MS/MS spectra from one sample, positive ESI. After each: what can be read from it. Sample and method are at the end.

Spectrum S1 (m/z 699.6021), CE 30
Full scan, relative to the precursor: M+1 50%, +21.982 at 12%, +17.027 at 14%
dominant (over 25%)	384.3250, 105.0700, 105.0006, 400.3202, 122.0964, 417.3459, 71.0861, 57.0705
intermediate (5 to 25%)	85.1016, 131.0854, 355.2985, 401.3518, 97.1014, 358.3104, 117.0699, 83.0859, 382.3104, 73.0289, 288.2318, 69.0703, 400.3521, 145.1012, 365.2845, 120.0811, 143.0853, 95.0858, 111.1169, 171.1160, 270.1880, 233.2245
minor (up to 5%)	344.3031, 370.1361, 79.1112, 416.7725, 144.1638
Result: By mass alone: 145.1012 C11H13+, 143.0853 C11H11+, 131.0854 C10H11+, 122.0964 C8H12N+, 120.0811 C8H10N+, 117.0699 C9H9+, 111.1169 C8H15+, 105.0700 C8H9+, 97.1014 C7H13+, 95.0858 C7H11+, 85.1016 C6H13+, 83.0859 C6H11+, 73.0289 C3H5O2+, 71.0861 C5H11+, 69.0703 C5H9+. Eluted at 18.1 min.

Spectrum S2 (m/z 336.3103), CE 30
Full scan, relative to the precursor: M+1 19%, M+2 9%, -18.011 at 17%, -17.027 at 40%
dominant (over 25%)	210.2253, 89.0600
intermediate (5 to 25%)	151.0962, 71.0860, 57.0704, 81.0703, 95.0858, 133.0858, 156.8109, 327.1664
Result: Best ion formula, uncertain: C18H42NO4+. Some main peaks are unassigned, so the spectrum may be mixed. Eluted at 18.1 min.

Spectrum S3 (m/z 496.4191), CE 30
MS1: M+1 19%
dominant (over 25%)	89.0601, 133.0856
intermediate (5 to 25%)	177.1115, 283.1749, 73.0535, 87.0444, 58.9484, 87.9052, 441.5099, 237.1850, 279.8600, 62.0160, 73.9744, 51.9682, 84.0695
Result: Likely formula C26H54O7 ([M+NH4]+, ion C26H58NO7+). Confidence 0.87. Eluted at 18.2 min.
Candidates for C26H54O7 [M+NH4]+, with the chance of each: 3,6,9,12,15,18-Hexaoxadotriacontan-1-ol, CCCCCCCCCCCCCCOCCOCCOCCOCCOCCOCCO, p=30%; CCCCCCCCCCCCC(C)OCCOCCOCCOCCOCCOCCO (in silico), p=7%; something else, p=63%
Assigned peaks: 87.0444 = C4H7O2+; 237.1850 = C15H25O2+; 283.1749 = C12H27O7+

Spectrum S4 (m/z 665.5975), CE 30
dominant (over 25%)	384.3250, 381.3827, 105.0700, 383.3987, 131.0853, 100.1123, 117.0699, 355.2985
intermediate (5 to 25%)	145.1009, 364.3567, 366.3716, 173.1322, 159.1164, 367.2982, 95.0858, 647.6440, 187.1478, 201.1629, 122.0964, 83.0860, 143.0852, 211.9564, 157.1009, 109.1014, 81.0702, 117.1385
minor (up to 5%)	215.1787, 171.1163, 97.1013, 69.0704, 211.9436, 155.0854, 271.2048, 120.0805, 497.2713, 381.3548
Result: By mass alone: 173.1322 C13H17+, 157.1009 C12H13+, 145.1009 C11H13+, 143.0852 C11H11+, 131.0853 C10H11+, 122.0964 C8H12N+, 117.1385 C6H17N2+, 117.0699 C9H9+, 109.1014 C8H13+, 105.0700 C8H9+, 100.1123 C6H14N+, 95.0858 C7H11+, 83.0860 C6H11+, 81.0702 C6H9+. The spectrum may be mixed. Eluted at 18.2 min.

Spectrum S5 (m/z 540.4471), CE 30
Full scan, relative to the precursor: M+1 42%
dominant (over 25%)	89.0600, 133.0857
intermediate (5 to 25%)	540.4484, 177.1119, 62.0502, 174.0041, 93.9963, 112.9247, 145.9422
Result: Tentatively CCCCCCCCCCCCCCOCCOCCOCCOCCOCCOCCOCCO or a related isomer (C28H58O8, [M+NH4]+). Confidence 0.52. Eluted at 18.2 min.
Candidates for C28H58O8 [M+NH4]+, with the chance of each: CCCCCCCCCCCCCCOCCOCCOCCOCCOCCOCCOCCO, p=35%; something else, p=65%

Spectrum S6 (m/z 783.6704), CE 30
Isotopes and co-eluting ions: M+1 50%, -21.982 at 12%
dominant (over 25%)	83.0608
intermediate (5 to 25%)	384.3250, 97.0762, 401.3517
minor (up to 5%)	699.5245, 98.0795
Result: By mass alone: 97.0762 C5H9N2+, 83.0608 C4H7N2+. Eluted at 18.1 min.

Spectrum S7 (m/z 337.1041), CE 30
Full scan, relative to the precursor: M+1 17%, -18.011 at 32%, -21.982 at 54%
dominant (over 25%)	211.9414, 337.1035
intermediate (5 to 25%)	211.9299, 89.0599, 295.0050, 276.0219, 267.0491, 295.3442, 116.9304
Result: Ion formula C18H18NaO5+; adduct and structure open. This ion alone may not settle the call. Some main peaks are unassigned, so the spectrum may be mixed. Eluted at 18.2 min.

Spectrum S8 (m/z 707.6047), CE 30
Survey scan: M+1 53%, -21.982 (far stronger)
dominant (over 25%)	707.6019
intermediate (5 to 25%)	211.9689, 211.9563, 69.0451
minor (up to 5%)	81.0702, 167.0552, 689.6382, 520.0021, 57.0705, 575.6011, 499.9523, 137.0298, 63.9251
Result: By mass alone: 81.0702 C6H9+, 69.0451 C3H5N2+. Eluted at 18.1 min.

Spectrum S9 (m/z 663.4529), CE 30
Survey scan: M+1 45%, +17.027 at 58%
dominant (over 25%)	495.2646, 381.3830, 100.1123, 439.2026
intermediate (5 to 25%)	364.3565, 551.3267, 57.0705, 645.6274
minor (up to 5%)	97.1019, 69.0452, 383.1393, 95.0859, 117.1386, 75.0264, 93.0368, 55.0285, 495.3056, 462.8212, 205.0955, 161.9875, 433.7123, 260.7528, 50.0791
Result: Likely formula C42H63O4P ([M+H]+, ion C42H64O4P+). Eluted at 18.1 min.

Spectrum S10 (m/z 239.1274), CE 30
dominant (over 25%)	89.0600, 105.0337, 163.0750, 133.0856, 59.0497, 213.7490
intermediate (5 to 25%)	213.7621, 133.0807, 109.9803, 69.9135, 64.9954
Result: Best ion formula, uncertain: C13H19O4+. The call may need more than this one scan. Confidence 0.82. The spectrum may be mixed. Eluted at 18.1 min.
Assigned peaks: 59.0497 = C3H7O+; 89.0600 = C4H9O2+; 105.0337 = C7H5O+; 133.0856 = C6H13O3+; 163.0750 = C10H11O2+ (loss of C3H8O2)

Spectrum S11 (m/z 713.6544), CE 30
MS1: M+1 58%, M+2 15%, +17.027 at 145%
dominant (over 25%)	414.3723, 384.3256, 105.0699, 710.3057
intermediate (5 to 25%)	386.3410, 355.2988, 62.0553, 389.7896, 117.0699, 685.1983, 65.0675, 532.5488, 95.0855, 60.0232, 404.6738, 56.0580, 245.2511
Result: Formula candidates: C46H85N2O3+ (score 0.52, explains 51%). If right, neutral C46H84N2O3, [M+H]+. Under C46H85N2O3+: fragment formulas: 414.3723 C28H48NO+, 386.3410 C26H44NO+, 384.3256 C26H42NO+, 355.2988 C25H39O+, 117.0699 C9H9+, 105.0699 C8H9+, 95.0855 C7H11+. Eluted at 18.1 min.

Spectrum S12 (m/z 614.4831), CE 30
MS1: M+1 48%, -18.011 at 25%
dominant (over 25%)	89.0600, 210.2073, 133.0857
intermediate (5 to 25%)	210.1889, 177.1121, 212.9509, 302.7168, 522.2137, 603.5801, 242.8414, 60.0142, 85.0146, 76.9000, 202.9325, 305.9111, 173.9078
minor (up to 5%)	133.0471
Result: Likely formula C31H64O10 ([M+NH4]+, ion C31H68NO10+). Confidence 0.74. Eluted at 18.2 min.
Candidates for C31H64O10 [M+NH4]+, with the chance of each: CCCCCCCCCCCCCOCCOCCOCCOCCOCCOCCOCCOCCOCCO, p=30%; CCCCCCCOCCOCCOCCOCCOCCOCCOCCOCCOCCOCCCCCC, p=5%; something else, p=65%
Assigned peaks: 89.0600 = C4H9O2+; 133.0857 = C6H13O3+; 177.1121 = C8H17O4+

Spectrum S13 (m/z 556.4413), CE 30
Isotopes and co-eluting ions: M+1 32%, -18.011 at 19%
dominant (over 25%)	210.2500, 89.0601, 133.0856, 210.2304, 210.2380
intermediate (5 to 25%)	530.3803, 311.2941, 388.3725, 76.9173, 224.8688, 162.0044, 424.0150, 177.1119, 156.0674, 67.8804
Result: Likely formula C28H58O9 ([M+NH4]+, ion C28H62NO9+). Some main peaks are unassigned, so the spectrum may be mixed. Eluted at 18.1 min.

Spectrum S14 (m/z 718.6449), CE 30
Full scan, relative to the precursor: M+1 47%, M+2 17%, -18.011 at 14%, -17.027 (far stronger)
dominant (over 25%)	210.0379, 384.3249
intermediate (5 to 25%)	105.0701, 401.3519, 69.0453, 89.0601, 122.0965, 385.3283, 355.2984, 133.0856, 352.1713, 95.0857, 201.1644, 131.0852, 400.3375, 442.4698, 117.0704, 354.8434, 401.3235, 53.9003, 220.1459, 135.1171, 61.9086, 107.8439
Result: By mass alone: 135.1171 C10H15+, 133.0856 C6H13O3+, 131.0852 C10H11+, 122.0965 C8H12N+, 117.0704 C9H9+, 105.0701 C8H9+, 95.0857 C7H11+, 89.0601 C4H9O2+, 69.0453 C3H5N2+. Eluted at 18.2 min.

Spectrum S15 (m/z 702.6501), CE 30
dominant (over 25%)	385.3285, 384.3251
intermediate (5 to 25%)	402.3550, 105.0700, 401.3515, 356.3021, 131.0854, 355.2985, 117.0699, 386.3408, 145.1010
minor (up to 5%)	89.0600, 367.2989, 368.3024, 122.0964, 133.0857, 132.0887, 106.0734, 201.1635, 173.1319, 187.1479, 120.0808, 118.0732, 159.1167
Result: By mass alone: 145.1010 C11H13+, 131.0854 C10H11+, 117.0699 C9H9+, 105.0700 C8H9+. The spectrum may be mixed. Eluted at 18.2 min.

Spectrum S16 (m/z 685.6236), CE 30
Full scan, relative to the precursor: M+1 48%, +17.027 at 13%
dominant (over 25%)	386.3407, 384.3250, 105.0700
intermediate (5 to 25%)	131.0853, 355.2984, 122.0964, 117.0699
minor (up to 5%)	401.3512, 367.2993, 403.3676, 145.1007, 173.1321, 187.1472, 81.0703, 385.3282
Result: Best ion formula, uncertain: C44H81N2O3+. Eluted at 18.1 min.

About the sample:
MS platform: Thermo Q Exactive HF-X Orbitrap
Sample: method: reversed phase C30, polarity switching; run type: pooled QC; sec fraction: QC Pool; material: Blood (plasma); chromatography: Reversed phase; Thermo Accucore C30 (150 x 2.1 mm, 2.6 µm); sample source: Plasma VLDL Fraction
Project: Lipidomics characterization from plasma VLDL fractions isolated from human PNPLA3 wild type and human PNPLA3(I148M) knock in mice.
